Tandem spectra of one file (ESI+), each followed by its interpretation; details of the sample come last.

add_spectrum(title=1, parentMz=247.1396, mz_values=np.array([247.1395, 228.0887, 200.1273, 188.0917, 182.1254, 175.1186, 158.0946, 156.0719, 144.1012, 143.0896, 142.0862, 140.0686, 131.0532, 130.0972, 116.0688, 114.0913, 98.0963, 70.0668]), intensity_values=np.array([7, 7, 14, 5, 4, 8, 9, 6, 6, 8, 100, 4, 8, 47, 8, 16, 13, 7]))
Tentatively Octopine, CC(NC(CCCNC(=N)N)C(=O)O)C(=O)O (C9H18N4O4, [M+H]+). Class: Carboxylic acids and derivatives. tR 0.4 min.
Assigned peaks: 98.0963: C6H12N+ (C3H7N3O4 lost); 114.0913: C6H12NO+ (C3H7N3O3 lost); 130.0972: C5H12N3O+ (C4H7NO3 lost); 142.0862: C7H12NO2+ (C2H7N3O2 lost); 175.1186: C6H15N4O2+ (C3H4O2 lost); 188.0917: C8H14NO4+ (CH5N3 lost); 247.1395: precursor
Candidates for C9H18N4O4 [M+H]+, with the chance of each: Octopine, CC(NC(CCCNC(=N)N)C(=O)O)C(=O)O 66%; something else 34%

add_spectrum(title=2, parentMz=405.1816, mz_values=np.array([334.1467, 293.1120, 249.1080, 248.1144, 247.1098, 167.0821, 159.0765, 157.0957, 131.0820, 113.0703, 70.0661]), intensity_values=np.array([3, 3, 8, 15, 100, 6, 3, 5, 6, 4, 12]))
Low-mass fragments fit 70.0661 C4H8N+. Formula candidates: C16H29N4O6S+ (94% of fragment height). tR 0.7 min.

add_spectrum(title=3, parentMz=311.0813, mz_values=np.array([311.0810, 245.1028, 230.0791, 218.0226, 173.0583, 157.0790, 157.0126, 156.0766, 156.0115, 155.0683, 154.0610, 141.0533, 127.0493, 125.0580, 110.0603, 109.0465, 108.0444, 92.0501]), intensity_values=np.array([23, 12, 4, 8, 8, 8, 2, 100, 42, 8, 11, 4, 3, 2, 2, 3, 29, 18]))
[M+H]+ of C12H14N4O4S, probably Sulfadimethoxine, COc1cc(NS(=O)(=O)c2ccc(N)cc2)nc(OC)n1. Class: Benzene and substituted derivatives. tR 4.4 min.
Assigned peaks: 92.0501: C6H6N+ from *c1ccc(N)cc1; 108.0444: C6H6NO+; 154.0610: C6H8N3O2+ from *Nc1cc(OC)nc(OC)n1; 156.0115: C6H6NO2S+ from *S(=O)(=O)c1ccc(N)cc1; 156.0766: C6H10N3O2+ from *Nc1cc(OC)nc(OC)n1; 218.0226: C6H8N3O4S+ from *S(=O)(=O)Nc1cc(OC)nc(OC)n1; 245.1028: C12H13N4O2+ (H2O2S lost); 311.0810: precursor
Candidates for C12H14N4O4S [M+H]+, with the chance of each: Sulfadimethoxine, COc1cc(NS(=O)(=O)c2ccc(N)cc2)nc(OC)n1 79%; sulphamoprine, COc1cc(OC)nc(NS(=O)(=O)c2ccc(N)cc2)n1 9%; Sulfadoxine, COc1ncnc(NS(=O)(=O)c2ccc(N)cc2)c1OC 5%; something else 7%

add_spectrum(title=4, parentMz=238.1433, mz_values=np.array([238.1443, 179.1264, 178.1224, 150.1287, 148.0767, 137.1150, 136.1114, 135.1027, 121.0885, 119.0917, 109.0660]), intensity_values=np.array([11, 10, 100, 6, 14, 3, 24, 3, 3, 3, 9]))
Likely formula C13H19NO3 ([M+H]+, ion C13H20NO3+). tR 5.4 min.
Assigned peaks: 136.1114: C9H14N+ (C4H6O3 lost); 148.0767: C9H10NO+ (C4H10O2 lost); 150.1287: C10H16N+ (C3H4O3 lost); 178.1224: C11H16NO+ (C2H4O2 lost); 238.1443: precursor

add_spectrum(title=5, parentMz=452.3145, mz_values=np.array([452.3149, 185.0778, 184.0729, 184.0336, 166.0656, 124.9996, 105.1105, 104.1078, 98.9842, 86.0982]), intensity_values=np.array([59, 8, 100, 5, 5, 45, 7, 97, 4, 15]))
A weak lead: LPC O-14:1, C22H46NO6P, [M+H]+. tR 6.2 min.
Assigned peaks: 98.9842: H4O4P+; 104.1078: C5H14NO+; 124.9996: C2H6O4P+; 452.3149: precursor

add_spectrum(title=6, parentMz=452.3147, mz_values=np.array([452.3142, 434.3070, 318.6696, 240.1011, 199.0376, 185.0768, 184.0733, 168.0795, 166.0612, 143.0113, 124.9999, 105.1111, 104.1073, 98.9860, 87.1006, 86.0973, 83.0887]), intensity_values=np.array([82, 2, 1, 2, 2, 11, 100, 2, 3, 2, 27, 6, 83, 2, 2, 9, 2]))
A weak lead: LPC O-14:1, C22H46NO6P, [M+H]+. tR 6.3 min.
Assigned peaks: 86.0973: C5H12N+; 104.1073: C5H14NO+; 124.9999: C2H6O4P+; 452.3142: precursor

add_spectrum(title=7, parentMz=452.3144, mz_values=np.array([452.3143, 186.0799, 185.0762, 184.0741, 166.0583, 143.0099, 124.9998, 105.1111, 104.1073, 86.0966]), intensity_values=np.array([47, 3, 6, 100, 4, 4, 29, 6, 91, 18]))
A weak lead: LPC O-14:1, C22H46NO6P, [M+H]+. tR 6.3 min.
Assigned peaks: 86.0966: C5H12N+; 104.1073: C5H14NO+; 124.9998: C2H6O4P+; 452.3143: precursor

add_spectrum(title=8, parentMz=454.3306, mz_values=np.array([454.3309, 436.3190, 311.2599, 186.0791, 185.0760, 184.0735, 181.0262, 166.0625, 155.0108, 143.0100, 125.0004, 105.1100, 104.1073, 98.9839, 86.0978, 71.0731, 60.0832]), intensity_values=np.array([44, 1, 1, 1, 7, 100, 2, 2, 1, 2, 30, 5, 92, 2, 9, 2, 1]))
Likely the lipid LPC O-14:0 (C22H48NO6P, [M+H]+). tR 6.6 min.
Assigned peaks: 104.1073: C5H14NO+; 125.0004: C2H6O4P+; 454.3309: precursor

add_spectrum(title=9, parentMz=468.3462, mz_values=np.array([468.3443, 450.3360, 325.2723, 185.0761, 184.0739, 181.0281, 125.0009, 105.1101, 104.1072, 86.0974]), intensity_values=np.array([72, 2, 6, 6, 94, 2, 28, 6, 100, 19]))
A weak lead: LPC O-15:0, C23H50NO6P, [M+H]+. tR 6.9 min.
Assigned peaks: 86.0974: C5H12N+; 104.1072: C5H14NO+; 125.0009: C2H6O4P+; 325.2723: C20H37O3+ (C3H14NO3P lost); 468.3443: precursor

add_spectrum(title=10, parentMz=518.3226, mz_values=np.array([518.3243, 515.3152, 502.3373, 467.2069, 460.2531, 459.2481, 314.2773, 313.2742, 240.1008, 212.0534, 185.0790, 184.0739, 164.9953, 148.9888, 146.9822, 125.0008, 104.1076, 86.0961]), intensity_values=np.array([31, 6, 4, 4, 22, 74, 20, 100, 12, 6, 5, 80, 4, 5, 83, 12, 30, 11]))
Likely the lipid LPC 16:0 (C24H50NO7P, [M+Na]+). tR 6.9 min.
Assigned peaks: 86.0961: C5H12N+; 104.1076: C5H14NO+; 146.9822: C2H5NaO4P+; 313.2742: C19H37O3+; 459.2481: C21H41NaO7P+ (C3H9N lost); 518.3243: precursor

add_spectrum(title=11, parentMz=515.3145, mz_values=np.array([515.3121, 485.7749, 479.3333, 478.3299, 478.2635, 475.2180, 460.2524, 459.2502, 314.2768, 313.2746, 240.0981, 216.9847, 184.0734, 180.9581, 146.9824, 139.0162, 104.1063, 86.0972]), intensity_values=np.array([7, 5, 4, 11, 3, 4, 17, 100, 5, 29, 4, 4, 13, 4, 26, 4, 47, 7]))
Losses from the precursor: C4H8 to 459.2502. Low-mass fragments fit 104.1063 C5H14NO+, 86.0972 C5H12N+. Commonly read as 104.1063 (choline), though other structures fit. tR 7.0 min.

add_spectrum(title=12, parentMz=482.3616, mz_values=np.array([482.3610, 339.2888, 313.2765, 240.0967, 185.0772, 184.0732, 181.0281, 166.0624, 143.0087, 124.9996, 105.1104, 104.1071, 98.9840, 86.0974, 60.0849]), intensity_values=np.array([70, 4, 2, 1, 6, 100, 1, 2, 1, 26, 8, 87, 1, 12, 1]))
Likely the lipid LPC O-16:0 (C24H52NO6P, [M+H]+). tR 7.2 min.
Assigned peaks: 86.0974: C5H12N+; 104.1071: C5H14NO+; 124.9996: C2H6O4P+; 482.3610: precursor

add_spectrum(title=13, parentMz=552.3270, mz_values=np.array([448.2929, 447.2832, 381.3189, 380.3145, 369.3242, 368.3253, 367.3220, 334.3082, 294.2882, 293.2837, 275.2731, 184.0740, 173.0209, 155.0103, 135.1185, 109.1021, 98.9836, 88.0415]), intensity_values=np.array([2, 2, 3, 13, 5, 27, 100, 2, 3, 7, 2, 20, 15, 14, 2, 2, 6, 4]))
A weak lead: LPS 20:1, C26H50NO9P, [M+H]+. tR 7.6 min.
Assigned peaks: 98.9836: H4O4P+; 155.0103: C3H8O5P+; 173.0209: C3H10O6P+; 293.2837: C20H37O+; 367.3220: C23H43O3+ (C3H8NO6P lost); 380.3145: C23H42NO3+ (C3H9O6P lost)

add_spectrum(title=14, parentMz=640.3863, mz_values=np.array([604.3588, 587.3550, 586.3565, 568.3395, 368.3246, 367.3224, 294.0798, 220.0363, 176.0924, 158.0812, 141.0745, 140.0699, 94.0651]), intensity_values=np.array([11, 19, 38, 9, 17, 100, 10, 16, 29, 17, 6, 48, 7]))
Losses from the precursor: 3 H2O to 586.3565. Low-mass fragments fit 94.0651 C6H8N+. tR 7.6 min.

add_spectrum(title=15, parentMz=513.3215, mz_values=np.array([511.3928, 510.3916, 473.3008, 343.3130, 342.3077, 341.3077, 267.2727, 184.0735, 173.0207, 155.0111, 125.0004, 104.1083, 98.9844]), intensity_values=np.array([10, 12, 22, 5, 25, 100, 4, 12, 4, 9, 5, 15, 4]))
Likely the lipid LPG 18:0 (C24H49O9P, [M+H]+). tR 7.9 min.
Assigned peaks: 125.0004: C2H6O4P+; 155.0111: C3H8O5P+; 173.0207: C3H10O6P+; 341.3077: C21H41O3+ (C3H9O6P lost)

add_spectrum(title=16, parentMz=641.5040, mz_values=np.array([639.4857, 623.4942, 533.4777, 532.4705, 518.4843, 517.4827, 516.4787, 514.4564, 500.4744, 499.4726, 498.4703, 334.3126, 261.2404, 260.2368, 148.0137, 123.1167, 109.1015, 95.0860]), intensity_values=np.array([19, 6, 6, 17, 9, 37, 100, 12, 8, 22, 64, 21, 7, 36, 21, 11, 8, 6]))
Low-mass fragments fit 123.1167 C9H15+, 109.1015 C8H13+, 95.0860 C7H11+. tR 9.5 min.

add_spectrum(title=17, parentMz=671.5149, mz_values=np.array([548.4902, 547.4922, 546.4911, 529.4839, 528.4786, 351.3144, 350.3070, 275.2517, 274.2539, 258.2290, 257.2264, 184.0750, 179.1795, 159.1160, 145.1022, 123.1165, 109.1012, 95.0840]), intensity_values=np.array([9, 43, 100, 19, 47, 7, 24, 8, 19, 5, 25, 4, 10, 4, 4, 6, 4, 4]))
Low-mass fragments fit 123.1165 C9H15+. Formula candidates: C37H72N2O6P+ (95% of fragment height). tR 9.6 min.

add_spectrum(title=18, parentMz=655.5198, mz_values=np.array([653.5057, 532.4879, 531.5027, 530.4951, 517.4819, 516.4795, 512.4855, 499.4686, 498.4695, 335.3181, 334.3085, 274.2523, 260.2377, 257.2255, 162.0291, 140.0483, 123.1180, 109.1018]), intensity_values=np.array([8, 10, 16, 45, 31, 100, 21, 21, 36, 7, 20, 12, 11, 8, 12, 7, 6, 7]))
Low-mass fragments fit 123.1180 C9H15+, 109.1018 C8H13+. tR 9.7 min.

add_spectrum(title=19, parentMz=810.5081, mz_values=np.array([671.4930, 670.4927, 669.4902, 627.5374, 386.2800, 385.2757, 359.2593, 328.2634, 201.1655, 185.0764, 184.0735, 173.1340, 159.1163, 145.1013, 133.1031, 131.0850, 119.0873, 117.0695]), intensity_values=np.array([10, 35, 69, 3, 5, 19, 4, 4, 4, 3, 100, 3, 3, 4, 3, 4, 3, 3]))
Ion formula probably C47H73NO8P+. Class: Glycerophospholipids. tR 9.8 min.
Assigned peaks: 145.1013: C11H13+; 328.2634: C22H34NO+; 385.2757: C25H37O3+; 669.4902: C45H65O4+ (C2H8NO4P lost)

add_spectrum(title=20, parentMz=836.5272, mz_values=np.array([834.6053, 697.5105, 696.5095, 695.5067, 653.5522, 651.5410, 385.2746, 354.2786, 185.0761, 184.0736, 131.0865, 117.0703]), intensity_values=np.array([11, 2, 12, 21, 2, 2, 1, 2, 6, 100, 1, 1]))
Ion formula probably C49H75NO8P+. Class: Glycerophospholipids. tR 10.0 min.
Assigned peaks: 695.5067: C47H67O4+ (C2H8NO4P lost)

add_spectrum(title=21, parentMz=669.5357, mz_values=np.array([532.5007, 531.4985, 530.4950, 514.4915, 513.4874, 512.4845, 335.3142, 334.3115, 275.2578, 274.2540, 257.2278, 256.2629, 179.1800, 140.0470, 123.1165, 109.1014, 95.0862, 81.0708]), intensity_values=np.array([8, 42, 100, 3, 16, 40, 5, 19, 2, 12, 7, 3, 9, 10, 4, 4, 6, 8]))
Low-mass fragments fit 95.0862 C7H11+, 81.0708 C6H9+. tR 10.1 min.

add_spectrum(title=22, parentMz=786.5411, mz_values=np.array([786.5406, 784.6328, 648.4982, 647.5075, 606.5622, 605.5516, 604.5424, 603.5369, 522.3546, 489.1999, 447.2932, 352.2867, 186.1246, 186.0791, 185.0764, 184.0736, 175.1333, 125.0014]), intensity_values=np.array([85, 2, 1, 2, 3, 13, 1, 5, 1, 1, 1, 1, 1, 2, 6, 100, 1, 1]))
Ion formula probably C46H77NO7P+. This ion alone may not settle the call. tR 10.1 min.
Assigned peaks: 603.5369: C39H71O4+ (C7H6NO3P lost); 605.5516: C39H73O4+ (C7H4NO3P lost); 786.5406: precursor

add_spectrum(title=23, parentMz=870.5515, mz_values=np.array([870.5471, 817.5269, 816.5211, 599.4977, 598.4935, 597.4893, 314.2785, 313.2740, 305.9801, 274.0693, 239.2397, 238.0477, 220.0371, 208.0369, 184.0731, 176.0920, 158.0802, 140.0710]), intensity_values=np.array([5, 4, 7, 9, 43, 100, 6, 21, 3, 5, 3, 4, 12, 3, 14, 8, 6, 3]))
Likely formula C46H80NO12P ([M+H]+, ion C46H81NO12P+). tR 10.2 min.
Assigned peaks: 176.0920: C7H14NO4+; 220.0371: C7H11NO5P+; 274.0693: C7H17NO8P+; 313.2740: C19H37O3+; 816.5211: C46H75NO9P+ (3 H2O lost); 870.5471: precursor
Candidates for C46H80NO12P [M+H]+, with the chance of each: CCC=CCC=CCC=CCC=CCC=CCCCC(=O)OC(COC(=O)CCCCCCCCCCCCCCC)COP(=O)(O)OCCNCC1(O)OCC(O)C1O (in silico) 14%; something else 86%

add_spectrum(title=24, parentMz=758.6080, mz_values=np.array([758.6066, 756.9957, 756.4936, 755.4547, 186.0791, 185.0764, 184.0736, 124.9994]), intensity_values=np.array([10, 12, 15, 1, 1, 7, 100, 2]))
Ion formula probably C43H85NO7P+. Class: Glycerophospholipids. This scan alone may not settle the call. tR 10.3 min.

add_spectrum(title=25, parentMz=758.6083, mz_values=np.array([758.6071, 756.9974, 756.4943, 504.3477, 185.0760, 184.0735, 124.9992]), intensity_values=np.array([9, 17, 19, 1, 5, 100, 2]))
Ion formula probably C43H85NO7P+. Class: Glycerophospholipids. tR 10.3 min.

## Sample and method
Source given for the study: food metagenome
Acquired on: maXis
Sample: material: Squid_raw; setting: solid material, frozen; method: C18 reverse phase UHPLC, ESI positive, Bruker maXis impact HD; extract: ethanol-water (19:1)
Project: GFOP - Food - Beverage - Data set 1
